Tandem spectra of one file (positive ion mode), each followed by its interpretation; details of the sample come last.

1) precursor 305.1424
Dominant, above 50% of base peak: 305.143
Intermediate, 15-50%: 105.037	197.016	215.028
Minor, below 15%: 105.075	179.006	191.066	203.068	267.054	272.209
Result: Formula: undetermined. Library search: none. It comes off at 3.9 min.

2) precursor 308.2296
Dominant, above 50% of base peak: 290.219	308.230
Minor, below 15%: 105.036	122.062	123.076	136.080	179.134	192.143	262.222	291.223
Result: Precursor loses H2O to 290.219, CH2O2 to 262.222. Formula: undetermined. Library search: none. It comes off at 4.2 min.

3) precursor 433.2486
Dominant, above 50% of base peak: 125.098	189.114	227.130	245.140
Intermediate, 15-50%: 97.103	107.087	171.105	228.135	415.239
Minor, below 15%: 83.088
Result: Best ion formula, uncertain: C21H37O9+. It comes off at 4.9 min.
Peak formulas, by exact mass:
  415.239: C21H35O8+ (loss of H2O)
  245.140: C12H21O5+
  227.130: C12H19O4+
  189.114: C9H17O4+
  125.098: C8H13O+
  107.087: C8H11+
  97.103: C7H13+

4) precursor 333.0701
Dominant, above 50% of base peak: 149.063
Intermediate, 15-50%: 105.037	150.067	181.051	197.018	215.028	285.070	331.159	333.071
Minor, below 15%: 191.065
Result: Precursor loses CH4S to 285.070. Formula: undetermined. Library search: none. It comes off at 3.9 min.

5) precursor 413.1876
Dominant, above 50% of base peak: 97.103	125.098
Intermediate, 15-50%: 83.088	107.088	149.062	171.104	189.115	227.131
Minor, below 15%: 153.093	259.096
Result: By mass alone: 125.098 C8H13O+, 107.088 C8H11+, 97.103 C7H13+. Formula: undetermined. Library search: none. It comes off at 4.8 min.

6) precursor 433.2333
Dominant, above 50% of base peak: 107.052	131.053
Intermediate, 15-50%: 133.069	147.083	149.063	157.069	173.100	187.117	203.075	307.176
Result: Best ion formula, uncertain: C23H33N2O6+. Another ion of the same compound would help confirm this. Much of the strong signal is not assigned to this ion. It comes off at 4.1 min.

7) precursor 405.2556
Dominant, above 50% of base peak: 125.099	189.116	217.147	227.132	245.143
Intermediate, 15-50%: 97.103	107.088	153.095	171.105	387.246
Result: Precursor loses H2O to 387.246. Formula: undetermined. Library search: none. It comes off at 4.7 min.

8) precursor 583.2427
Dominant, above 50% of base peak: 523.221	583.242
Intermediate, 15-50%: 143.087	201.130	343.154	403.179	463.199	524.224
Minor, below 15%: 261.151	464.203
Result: Best ion formula, uncertain: C26H40NaO13+. It comes off at 5.1 min.
Peak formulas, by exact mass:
  583.242: C26H40NaO13+ (precursor)
  343.154: C18H24NaO5+
  261.151: C16H21O3+
  201.130: C14H17O+
  143.087: C11H11+

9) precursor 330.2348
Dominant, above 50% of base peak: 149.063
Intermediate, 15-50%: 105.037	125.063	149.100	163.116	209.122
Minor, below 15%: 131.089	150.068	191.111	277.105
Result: Formula: undetermined. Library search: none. It comes off at 4.4 min.

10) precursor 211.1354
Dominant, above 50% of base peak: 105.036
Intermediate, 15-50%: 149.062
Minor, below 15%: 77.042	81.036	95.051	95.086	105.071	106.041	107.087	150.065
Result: Best ion formula, uncertain: C12H19O3+. A better scan would help confirm this. It comes off at 5.0 min.
Peak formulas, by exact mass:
  149.062: C9H9O2+ (loss of C3H10O)
  105.036: C7H5O+
  95.051: C6H7O+

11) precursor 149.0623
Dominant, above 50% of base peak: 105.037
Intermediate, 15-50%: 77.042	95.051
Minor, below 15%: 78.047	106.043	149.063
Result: By mass alone: 95.051 C6H7O+. Tentative formulas, best first: C6H13O2S+, score 0.13. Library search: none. It comes off at 4.7 min.

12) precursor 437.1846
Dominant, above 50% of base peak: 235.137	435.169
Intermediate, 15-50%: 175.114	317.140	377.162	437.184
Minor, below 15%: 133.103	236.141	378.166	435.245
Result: Ion C20H30NaO9+, likely [M+Na]+ of C20H30O9; structure open. Much of the strong signal is not assigned to this ion. It comes off at 4.8 min.

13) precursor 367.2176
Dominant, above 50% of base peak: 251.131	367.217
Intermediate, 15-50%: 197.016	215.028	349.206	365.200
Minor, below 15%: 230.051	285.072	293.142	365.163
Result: Precursor loses H2O to 349.206. Tentative formulas, best first: C18H31N4O2S+, score 0.22. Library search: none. It comes off at 3.8 min.

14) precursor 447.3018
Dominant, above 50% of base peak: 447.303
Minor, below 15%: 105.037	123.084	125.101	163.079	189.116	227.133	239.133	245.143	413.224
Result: Formula: undetermined. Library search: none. It comes off at 4.6 min.

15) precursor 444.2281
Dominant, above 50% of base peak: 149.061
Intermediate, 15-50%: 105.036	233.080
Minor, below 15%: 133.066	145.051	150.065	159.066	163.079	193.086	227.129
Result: Best ion formula, uncertain: C21H34NO9+. A better scan would help confirm this. It comes off at 5.1 min.
Peak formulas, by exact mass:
  233.080: C13H13O4+
  227.129: C12H19O4+
  193.086: C11H13O3+
  159.066: C7H11O4+
  149.061: C9H9O2+
  145.051: C6H9O4+
  133.066: C9H9O+
  105.036: C7H5O+

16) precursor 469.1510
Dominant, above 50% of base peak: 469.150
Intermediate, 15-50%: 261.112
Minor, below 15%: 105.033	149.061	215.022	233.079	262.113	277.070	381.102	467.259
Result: Ion C23H26NaO9+, likely [M+Na]+ of C23H26O9; structure open. Another ion of the same compound would help confirm this. It comes off at 5.2 min.
Peak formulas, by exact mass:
  469.150: C23H26NaO9+ (precursor)
  381.102: C21H17O7+ (loss of C2H9NaO2)
  149.061: C9H9O2+

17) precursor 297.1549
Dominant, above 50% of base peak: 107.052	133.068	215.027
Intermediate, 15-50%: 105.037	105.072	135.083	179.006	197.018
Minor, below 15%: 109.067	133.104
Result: By mass alone: 109.067 C7H9O+. Formula: undetermined. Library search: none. It comes off at 3.7 min.

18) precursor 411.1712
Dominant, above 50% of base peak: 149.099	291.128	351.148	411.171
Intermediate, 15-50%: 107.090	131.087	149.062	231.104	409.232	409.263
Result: Precursor loses C2H4O2 to 351.148. Formula: undetermined. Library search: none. It comes off at 4.5 min.

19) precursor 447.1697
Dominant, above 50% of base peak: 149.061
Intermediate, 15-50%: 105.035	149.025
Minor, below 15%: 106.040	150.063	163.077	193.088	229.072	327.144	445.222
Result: Best ion formula, uncertain: C23H27O9+. It comes off at 5.1 min.
Peak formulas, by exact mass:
  327.144: C16H23O7+
  229.072: C10H13O6+
  163.077: C10H11O2+
  149.061: C9H9O2+
  149.025: C8H5O3+
  105.035: C7H5O+
Candidates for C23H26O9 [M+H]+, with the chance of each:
  O=C(OCCOCCOCCOCCOC(=O)c1ccccc1C(=O)O)c1ccccc1 (in silico): 0.15
  not listed: 0.85

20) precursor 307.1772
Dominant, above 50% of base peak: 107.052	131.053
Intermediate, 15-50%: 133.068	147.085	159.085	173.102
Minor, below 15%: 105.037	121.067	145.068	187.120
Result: Tentative formulas, best first: C15H31O2S2+, score 0.25. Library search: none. It comes off at 4.1 min.

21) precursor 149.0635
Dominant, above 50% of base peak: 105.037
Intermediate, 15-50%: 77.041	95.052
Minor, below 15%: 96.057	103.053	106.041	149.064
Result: Tentative formulas, best first: C6H13O2S+, score 0.47. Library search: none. It comes off at 4.0 min.

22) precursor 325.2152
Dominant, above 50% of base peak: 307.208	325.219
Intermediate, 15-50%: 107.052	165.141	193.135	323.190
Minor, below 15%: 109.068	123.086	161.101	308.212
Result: Best ion formula, uncertain: C22H29O2+. It comes off at 3.6 min.

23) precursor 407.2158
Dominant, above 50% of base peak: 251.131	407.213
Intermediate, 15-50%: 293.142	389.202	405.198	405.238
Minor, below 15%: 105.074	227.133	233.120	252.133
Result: Tentative formulas, best first: C22H29F2N2O3+, score 0.76. Top candidate: [M+H]+ of C22H28F2N2O3. Assuming C22H29F2N2O3+: assigned ions: 389.202 C22H27F2N2O2+, 233.120 C14H17O3+. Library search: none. It comes off at 4.2 min.

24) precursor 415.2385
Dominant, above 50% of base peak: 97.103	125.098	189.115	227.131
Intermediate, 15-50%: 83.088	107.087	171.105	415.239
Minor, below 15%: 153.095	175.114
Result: Best ion formula, uncertain: C21H35O8+. It comes off at 4.9 min.
Peak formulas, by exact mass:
  415.239: C21H35O8+ (precursor)
  227.131: C12H19O4+
  189.115: C9H17O4+
  175.114: C12H15O+
  125.098: C8H13O+
  107.087: C8H11+
  97.103: C7H13+
  83.088: C6H11+

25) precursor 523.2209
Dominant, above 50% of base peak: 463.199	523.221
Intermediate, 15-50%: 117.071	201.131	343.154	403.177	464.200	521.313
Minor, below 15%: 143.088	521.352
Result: Ion C24H36NaO11+, likely [M+Na]+ of C24H36O11; structure open. It comes off at 5.0 min.
Peak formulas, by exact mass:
  523.221: C24H36NaO11+ (precursor)
  343.154: C18H24NaO5+
  143.088: C11H11+
  117.071: C9H9+

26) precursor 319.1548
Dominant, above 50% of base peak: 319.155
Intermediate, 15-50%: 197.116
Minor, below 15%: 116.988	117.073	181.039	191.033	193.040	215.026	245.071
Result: Ion C16H24NaO5+, likely [M+Na]+ of C16H24O5; structure open. A better scan would help confirm this. It comes off at 5.1 min.
Peak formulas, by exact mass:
  319.155: C16H24NaO5+ (precursor)
  191.033: C8H8NaO4+
Candidates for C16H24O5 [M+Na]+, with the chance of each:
  2-[2-(2-propoxyethoxy)ethoxy]ethyl benzoate, CCCOCCOCCOCCOC(=O)c1ccccc1 (in silico): 0.11
  2-[2-(2-propan-2-yloxyethoxy)ethoxy]ethyl benzoate, CC(C)OCCOCCOCCOC(=O)c1ccccc1: 0.10
  not listed: 0.79

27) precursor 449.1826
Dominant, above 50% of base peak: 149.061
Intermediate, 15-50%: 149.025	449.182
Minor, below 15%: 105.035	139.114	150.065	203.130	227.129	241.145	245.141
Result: Best ion formula, uncertain: C21H30NaO9+. A better scan would help confirm this. It comes off at 5.1 min.
Peak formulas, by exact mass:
  449.182: C21H30NaO9+ (precursor)
  245.141: C12H21O5+
  241.145: C13H21O4+
  227.129: C12H19O4+
  203.130: C10H19O4+
  149.061: C9H9O2+
  149.025: C8H5O3+
  139.114: C9H15O+
  105.035: C7H5O+

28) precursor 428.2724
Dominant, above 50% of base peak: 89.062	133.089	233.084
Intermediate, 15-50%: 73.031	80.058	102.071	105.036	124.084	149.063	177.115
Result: Formula: undetermined. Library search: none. It comes off at 3.8 min.

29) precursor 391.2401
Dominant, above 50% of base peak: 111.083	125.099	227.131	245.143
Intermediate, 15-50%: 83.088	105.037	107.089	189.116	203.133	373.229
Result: Precursor loses H2O to 373.229. Formula: undetermined. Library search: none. It comes off at 4.4 min.

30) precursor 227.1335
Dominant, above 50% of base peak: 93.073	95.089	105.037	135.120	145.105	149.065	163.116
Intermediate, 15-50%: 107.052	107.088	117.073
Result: Formula: undetermined. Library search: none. It comes off at 4.1 min.

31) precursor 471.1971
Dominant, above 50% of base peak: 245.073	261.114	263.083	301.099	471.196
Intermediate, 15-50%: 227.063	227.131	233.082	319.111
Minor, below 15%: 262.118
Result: Best ion formula, uncertain: C24H32NaO8+. A better scan would help confirm this. Much of the strong signal is not assigned to this ion. It comes off at 4.9 min.

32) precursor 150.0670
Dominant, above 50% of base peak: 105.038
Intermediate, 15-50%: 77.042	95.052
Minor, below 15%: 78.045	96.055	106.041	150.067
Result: Ion C7H8N3O+, likely [M+H]+ of C7H7N3O; structure open. Much of the strong signal is not assigned to this ion. It comes off at 3.7 min.

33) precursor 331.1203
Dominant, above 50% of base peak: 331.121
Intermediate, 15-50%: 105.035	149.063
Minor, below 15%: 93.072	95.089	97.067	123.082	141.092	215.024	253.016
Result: Composition C18H19O6+; not identified further. A better scan would help confirm this. It comes off at 4.8 min.

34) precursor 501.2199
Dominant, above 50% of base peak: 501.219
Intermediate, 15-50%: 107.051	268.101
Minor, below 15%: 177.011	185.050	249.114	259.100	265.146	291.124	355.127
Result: Probably not a sample metabolite as such: calcium adduct ion, CaC18H39NO12+. It comes off at 3.6 min.

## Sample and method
Source: Homo sapiens
Mass spectrometer: maXis
Preparation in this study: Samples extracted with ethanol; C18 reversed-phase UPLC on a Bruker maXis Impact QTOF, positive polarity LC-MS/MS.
Material: oral cavity swab
Method: C18 RP-UPLC maXis Impact positive mode
Clinical group: healthy late preterm infant
Repository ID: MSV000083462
